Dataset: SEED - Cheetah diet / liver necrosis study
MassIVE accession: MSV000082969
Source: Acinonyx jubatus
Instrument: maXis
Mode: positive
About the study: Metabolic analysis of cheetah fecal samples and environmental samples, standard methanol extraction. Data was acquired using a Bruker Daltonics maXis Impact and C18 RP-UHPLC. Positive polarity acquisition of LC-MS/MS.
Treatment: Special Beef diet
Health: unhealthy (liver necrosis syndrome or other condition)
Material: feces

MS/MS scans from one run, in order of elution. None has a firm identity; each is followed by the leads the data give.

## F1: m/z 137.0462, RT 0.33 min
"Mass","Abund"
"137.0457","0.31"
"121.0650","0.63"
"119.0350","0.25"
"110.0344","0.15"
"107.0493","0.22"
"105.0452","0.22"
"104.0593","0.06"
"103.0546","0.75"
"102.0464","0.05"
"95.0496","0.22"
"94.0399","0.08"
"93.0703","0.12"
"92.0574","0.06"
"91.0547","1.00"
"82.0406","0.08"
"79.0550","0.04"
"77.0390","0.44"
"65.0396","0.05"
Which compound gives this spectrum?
Neutral losses: H2O to 119.0350, HCN to 110.0344. The ion is C5H5N4O+. Much of the strong signal is not assigned to this ion.

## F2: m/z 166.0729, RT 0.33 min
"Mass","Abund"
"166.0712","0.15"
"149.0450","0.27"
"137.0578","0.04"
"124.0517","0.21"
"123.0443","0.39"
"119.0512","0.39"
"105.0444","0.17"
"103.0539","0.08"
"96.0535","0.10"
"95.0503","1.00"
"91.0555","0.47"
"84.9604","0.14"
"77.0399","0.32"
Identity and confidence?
By mass alone: 149.0450 C5H9O5+, 123.0443 C7H7O2+, 105.0444 C6H5N2+.

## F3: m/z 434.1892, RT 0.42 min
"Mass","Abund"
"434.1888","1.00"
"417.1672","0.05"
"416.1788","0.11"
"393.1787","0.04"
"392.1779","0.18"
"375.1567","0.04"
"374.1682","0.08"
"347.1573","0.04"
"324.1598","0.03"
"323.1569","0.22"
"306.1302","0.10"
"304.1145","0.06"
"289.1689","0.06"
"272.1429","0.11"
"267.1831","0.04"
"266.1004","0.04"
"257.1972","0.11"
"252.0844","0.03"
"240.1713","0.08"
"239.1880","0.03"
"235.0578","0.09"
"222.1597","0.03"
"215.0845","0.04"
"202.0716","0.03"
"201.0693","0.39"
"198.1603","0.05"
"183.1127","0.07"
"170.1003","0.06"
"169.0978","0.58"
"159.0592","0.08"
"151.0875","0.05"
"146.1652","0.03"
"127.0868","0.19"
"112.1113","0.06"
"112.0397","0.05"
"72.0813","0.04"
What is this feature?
Neutral losses: H2O to 416.1788, C2H4O2 to 374.1682. Likely formula C17H31N5O4S2 ([M+H]+, ion C17H32N5O4S2+). Class: Carboxylic acids and derivatives.

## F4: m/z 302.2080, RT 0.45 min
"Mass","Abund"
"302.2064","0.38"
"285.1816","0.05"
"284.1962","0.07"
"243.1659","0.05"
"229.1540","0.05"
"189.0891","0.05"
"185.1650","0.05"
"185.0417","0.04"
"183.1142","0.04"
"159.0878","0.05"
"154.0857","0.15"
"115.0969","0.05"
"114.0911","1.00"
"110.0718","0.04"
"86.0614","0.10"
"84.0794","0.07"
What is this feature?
Candidate ion formulas, none certain: C14H28N3O4+ 0.93. The first would be C14H27N3O4 as [M+H]+.

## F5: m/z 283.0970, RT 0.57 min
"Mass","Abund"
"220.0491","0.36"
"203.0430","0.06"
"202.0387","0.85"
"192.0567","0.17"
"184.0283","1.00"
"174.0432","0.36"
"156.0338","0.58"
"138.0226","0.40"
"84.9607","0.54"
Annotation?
Reads as calcium adduct ion (CaC11H19N2O4+).

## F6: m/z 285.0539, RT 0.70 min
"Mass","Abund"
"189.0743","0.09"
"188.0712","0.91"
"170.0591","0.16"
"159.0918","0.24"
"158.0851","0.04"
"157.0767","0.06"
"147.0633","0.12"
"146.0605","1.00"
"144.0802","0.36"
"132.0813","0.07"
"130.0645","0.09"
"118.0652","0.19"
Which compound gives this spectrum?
[M+H]+ of C11H12N2O5S, probably 3-(1H-indol-3-yl)-2-(sulfoamino)propanoic acid, O=C(O)C(Cc1c[nH]c2ccccc12)NS(=O)(=O)O.
Possible structures for C11H12N2O5S [M+H]+ (probability): 73% 3-(1H-indol-3-yl)-2-(sulfoamino)propanoic acid, O=C(O)C(Cc1c[nH]c2ccccc12)NS(=O)(=O)O; 27% other

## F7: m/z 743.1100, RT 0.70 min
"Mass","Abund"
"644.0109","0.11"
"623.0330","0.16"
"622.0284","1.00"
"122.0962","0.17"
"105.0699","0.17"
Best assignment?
By mass alone: 122.0962 C8H12N+, 105.0699 C8H9+.

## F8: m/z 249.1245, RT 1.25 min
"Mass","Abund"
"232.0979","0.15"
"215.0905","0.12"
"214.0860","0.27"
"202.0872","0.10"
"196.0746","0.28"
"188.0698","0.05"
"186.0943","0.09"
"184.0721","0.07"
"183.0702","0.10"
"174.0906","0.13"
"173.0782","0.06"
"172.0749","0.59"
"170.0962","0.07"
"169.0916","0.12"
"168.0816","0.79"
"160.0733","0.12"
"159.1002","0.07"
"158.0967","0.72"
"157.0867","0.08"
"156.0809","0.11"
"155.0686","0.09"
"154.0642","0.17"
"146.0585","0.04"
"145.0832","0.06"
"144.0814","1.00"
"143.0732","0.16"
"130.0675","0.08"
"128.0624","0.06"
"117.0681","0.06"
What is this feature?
Neutral losses: NH3 to 232.0979. Likely formula C13H16N2O3 ([M+H]+, ion C13H17N2O3+).
Possible structures for C13H16N2O3 [M+H]+ (probability): 26% 2-amino-3-[2-(2-hydroxyethyl)-1H-indol-3-yl]propanoic acid, NC(Cc1c(CCO)[nH]c2ccccc12)C(=O)O; 6% NC(CC12COCC1Nc1ccccc12)C(=O)O; 4% NC(CC12CCOC1Nc1ccccc12)C(=O)O; 4% NC(CC12OCCC1Nc1ccccc12)C(=O)O; 60% other
